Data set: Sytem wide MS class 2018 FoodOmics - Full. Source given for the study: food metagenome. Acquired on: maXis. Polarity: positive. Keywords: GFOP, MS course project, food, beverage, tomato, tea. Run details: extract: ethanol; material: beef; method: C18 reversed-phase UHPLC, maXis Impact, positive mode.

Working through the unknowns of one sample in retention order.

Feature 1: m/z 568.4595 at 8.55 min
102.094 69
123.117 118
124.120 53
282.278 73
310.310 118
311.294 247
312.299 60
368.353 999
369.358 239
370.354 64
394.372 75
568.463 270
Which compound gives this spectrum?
Ion C33H62NO6+, likely [M+H]+ of C33H61NO6; structure open. A better scan would help confirm this. Estimated probability 0.79.
Chance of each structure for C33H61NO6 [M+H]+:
- CCCCCCCCCCCCCCCCCC(=O)OCCN1C(C)(C)CC(OC(=O)CCC(=O)O)CC1(C)C (in silico) 0.16
- none of these 0.84
Peak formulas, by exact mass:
- 568.463 C33H62NO6+ (precursor)
- 368.353 C23H46NO2+
- 311.294 C20H39O2+
- 123.117 C9H15+

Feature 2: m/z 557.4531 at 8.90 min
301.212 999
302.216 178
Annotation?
Best ion formula, uncertain: C31H61N2O6+. A better scan would help confirm this.

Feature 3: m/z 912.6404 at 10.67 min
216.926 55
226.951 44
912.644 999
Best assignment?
Best ion formula, uncertain: C48H91NNaO13+. A better scan would help confirm this.

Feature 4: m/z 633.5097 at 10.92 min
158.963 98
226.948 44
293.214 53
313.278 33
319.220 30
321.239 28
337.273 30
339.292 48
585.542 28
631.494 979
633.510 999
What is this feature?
Best ion formula, uncertain: C37H70NaO6+.

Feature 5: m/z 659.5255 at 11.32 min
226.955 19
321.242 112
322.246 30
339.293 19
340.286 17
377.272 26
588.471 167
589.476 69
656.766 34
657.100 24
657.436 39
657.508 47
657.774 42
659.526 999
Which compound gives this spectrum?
Best ion formula, uncertain: C39H72NaO6+. A better scan would help confirm this.

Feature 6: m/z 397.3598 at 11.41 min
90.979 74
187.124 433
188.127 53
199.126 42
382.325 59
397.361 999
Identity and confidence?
Best ion formula, uncertain: C27H45N2+. Estimated probability 0.61.
Chance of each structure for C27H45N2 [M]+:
- 1-pentadecyl-3-phenyl-2-propylimidazol-1-ium, CCCCCCCCCCCCCCC[n+]1ccn(-c2ccccc2)c1CCC 0.07
- 1-pentadecyl-3-phenyl-2-propan-2-ylimidazol-1-ium, CCCCCCCCCCCCCCC[n+]1ccn(-c2ccccc2)c1C(C)C 0.07
- CCCCCCCCCCCCCCC[n+]1ccn(-c2c(C)cc(C)cc2C)c1 (in silico) 0.05
- none of these 0.81
Peak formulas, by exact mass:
- 397.361 C27H45N2+ (precursor)
- 187.124 C12H15N2+

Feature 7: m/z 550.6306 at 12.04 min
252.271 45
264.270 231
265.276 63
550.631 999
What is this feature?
Best ion formula, uncertain: C38H80N+.

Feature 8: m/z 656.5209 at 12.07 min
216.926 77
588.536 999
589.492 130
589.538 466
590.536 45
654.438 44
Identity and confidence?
Likely inorganic or metal-containing ion. Estimated probability 0.80.

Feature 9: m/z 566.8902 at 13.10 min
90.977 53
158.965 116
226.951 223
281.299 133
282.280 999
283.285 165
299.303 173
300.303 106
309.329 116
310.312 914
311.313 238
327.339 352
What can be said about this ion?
Likely inorganic or metal-containing ion. A better scan would help confirm this. Estimated probability 0.76.
